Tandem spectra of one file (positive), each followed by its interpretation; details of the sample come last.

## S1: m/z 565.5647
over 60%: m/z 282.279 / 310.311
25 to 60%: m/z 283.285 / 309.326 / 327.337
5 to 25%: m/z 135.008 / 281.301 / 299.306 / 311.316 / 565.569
Tentative composition C36H73N2O2+. RT 620 s.
Peak formulas, by exact mass: m/z 565.569 precursor; m/z 327.337 C20H43N2O+; m/z 310.311 C20H40NO+; m/z 309.326 C20H41N2+; m/z 299.306 C18H39N2O+; m/z 282.279 C18H36NO+
Candidates for C36H72N2O2 [M+H]+, with the chance of each: N-[2-(hexadecanoylamino)ethyl]octadecanamide, CCCCCCCCCCCCCCCCCC(=O)NCCNC(=O)CCCCCCCCCCCCCCC 0.38; N-[4-(hexadecanoylamino)butyl]hexadecanamide, CCCCCCCCCCCCCCCC(=O)NCCCCNC(=O)CCCCCCCCCCCCCCC 0.04; not listed 0.58

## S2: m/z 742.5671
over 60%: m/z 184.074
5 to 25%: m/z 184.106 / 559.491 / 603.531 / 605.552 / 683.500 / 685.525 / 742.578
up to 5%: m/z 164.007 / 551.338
Ranked ion formulas (unconfirmed): C40H82NNaO7P+ 0.19. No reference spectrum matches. RT 624 s.

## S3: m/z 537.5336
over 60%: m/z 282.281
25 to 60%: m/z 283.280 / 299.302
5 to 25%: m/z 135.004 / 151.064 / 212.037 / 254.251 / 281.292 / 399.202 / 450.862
Tentative composition C34H69N2O2+. Much of the strong signal is not assigned to this ion. RT 625 s.

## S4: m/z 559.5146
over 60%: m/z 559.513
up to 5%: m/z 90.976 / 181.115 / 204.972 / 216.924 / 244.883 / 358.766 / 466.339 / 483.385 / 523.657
Tentative composition C34H68N2NaO2+. This ion alone may not settle the call. RT 631 s.

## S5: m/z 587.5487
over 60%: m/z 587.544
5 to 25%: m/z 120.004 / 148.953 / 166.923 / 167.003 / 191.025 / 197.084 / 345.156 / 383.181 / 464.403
Tentative composition C36H72N2NaO2+. This ion alone may not settle the call. RT 650 s.

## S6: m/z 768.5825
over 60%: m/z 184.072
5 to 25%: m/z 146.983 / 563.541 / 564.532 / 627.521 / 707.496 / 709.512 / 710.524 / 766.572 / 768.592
Neutral losses: C3H9N to 709.512. No confident formula. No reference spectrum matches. RT 653 s.

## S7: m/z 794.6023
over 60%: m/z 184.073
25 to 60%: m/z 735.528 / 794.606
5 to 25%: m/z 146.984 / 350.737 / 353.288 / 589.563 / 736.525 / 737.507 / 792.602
Tentatively the lipid PC O-38:4;O (C46H86NO8P, [M+H-H2O]+). RT 658 s.

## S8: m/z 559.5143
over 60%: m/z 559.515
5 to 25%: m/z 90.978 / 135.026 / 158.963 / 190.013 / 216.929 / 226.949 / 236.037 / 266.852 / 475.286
Tentative composition C34H68N2NaO2+. This ion alone may not settle the call. RT 662 s.

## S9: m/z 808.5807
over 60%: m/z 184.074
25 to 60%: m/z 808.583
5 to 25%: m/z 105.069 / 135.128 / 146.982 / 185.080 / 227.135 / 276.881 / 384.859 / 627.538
Tentative composition C44H84NNaO8P+. This ion alone may not settle the call. RT 663 s.

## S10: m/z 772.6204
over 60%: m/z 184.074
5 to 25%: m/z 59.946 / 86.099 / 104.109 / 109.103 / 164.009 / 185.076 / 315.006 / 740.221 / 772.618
Probably PC O-36:2, C44H86NO7P, as [M+H]+. RT 668 s.

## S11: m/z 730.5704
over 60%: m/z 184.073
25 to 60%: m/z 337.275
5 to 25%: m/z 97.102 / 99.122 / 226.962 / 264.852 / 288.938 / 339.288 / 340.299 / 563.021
Tentative composition C41H81NO7P+. This scan alone may not settle the call. RT 671 s.
Peak formulas, by exact mass: m/z 340.299 C24H38N+; m/z 339.288 C21H39O3+; m/z 337.275 C21H37O3+; m/z 97.102 C7H13+

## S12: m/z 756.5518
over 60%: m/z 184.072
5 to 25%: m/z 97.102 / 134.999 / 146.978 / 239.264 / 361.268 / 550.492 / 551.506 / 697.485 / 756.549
Probably PC 34:3, C42H78NO8P, as [M+H]+. RT 689 s.
Peak formulas, by exact mass: m/z 756.549 precursor; m/z 550.492 C31H69NO4P+; m/z 97.102 C7H13+

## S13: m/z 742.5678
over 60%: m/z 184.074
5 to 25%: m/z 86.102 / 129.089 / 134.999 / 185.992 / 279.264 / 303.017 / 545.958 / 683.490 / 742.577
No confident formula. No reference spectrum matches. RT 691 s.

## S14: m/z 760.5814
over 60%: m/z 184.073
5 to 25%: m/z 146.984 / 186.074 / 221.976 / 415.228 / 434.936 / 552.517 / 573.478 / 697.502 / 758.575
Probably PC 34:1, C42H82NO8P, as [M+H]+. RT 700 s.
Peak formulas, by exact mass: m/z 146.984 C4H4O4P+

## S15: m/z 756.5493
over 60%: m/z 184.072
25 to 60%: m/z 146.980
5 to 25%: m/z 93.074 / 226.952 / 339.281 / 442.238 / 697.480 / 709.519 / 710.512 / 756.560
Likely formula C42H78NO8P ([M+H]+, ion C42H79NO8P+). RT 721 s.
Peak formulas, by exact mass: m/z 756.560 precursor; m/z 710.512 C40H73NO7P+ loss of C2H6O; m/z 709.519 C41H74O7P+ loss of CH5NO; m/z 697.480 C39H70O8P+ loss of C3H9N; m/z 442.238 C22H37NO6P+

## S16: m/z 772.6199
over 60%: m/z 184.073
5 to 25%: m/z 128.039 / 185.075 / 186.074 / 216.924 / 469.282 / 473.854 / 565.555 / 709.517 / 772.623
Likely formula C44H86NO7P ([M+H]+, ion C44H87NO7P+). Class: Glycerophospholipids. RT 732 s.
Peak formulas, by exact mass: m/z 772.623 precursor; m/z 565.555 C37H73O3+

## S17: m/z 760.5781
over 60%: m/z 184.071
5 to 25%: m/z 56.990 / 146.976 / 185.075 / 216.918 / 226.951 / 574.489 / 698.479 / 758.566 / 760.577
Composition C42H83NO8P+; not identified further. This scan alone may not settle the call. RT 735 s.

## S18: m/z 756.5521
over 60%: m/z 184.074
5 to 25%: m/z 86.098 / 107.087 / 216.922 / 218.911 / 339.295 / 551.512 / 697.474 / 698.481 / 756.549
Tentatively the lipid PC 34:3 (C42H78NO8P, [M+H]+). This scan alone may not settle the call. RT 786 s.

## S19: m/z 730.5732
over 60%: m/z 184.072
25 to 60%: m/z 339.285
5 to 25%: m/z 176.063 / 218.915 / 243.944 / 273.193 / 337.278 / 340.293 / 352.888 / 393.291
Tentative composition C41H81NO7P+. Class: Glycerophospholipids. RT 786 s.
Peak formulas, by exact mass: m/z 337.278 C24H35N+•

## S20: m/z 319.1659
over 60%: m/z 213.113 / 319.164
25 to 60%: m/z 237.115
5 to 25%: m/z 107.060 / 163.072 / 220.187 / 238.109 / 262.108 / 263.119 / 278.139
By mass alone: 107.060 C6H7N2+. Ranked ion formulas (unconfirmed): C17H23N2O4+ 0.28; C18H19N6+ 0.09. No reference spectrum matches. RT 792 s.

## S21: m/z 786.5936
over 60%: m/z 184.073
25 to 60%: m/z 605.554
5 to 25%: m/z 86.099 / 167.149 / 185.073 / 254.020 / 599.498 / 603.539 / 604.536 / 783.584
Tentative composition C44H85NO8P+. This scan alone may not settle the call. RT 805 s.
Peak formulas, by exact mass: m/z 254.020 C10H9NO5P+

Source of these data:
Source: Homo sapiens
Instrument: maXis
Study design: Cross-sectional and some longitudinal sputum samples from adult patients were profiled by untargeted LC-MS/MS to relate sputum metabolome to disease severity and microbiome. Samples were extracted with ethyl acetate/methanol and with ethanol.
Preparation in this study: Sputum thawed, extracted with ethyl acetate/methanol or ethanol, diluted in methanol with ampicillin standard; UPLC Kinetex C18 column, 0.1% formic acid water/acetonitrile gradient, Bruker maXis impact qTOF.
Material: mouth rinse
Method: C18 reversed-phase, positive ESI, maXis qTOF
Title: Cross Sectional CF Sputum Samples
Repository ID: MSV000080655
